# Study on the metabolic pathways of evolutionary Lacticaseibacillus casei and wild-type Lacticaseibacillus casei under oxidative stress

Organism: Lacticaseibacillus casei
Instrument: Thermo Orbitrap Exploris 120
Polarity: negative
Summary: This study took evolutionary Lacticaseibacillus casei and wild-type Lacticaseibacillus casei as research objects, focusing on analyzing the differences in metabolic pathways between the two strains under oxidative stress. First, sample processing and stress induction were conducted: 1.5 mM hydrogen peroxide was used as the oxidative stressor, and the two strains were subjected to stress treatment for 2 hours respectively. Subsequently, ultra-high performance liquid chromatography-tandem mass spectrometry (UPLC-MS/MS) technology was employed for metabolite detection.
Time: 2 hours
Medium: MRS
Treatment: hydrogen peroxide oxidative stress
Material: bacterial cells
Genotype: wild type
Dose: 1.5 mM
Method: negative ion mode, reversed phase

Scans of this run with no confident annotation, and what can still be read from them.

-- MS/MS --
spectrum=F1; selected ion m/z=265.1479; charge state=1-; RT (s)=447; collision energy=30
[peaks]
mass=54.0273, height=1
mass=96.9602, height=19 [HO4S- (C12H24 lost)]
mass=116.9283, height=4
mass=134.8945, height=1
mass=162.8381, height=1
mass=164.8356, height=3
mass=265.1479, height=100 [C12H25O4S- (precursor)]
Ion C12H25O4S-, likely [M-H]- of C12H26O4S; structure open. Likely class: Organic sulfuric acids and derivatives. Confidence 0.88.
Chance of each structure for C12H26O4S [M-H]-: 0.30 Dodecyl sulfate, CCCCCCCCCCCCOS(=O)(=O)O; 0.70 none of these

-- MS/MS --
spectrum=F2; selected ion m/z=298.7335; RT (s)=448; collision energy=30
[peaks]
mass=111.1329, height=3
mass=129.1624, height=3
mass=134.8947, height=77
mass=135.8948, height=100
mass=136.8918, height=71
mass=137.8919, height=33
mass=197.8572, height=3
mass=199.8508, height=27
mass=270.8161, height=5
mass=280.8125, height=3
Likely inorganic or metal-containing ion. Confidence 0.65.

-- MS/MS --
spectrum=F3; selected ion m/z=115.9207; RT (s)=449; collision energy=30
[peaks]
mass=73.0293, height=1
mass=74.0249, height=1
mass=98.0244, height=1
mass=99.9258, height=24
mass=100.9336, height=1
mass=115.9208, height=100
Likely inorganic or metal-containing ion. A better scan would help confirm this. Confidence 0.78.
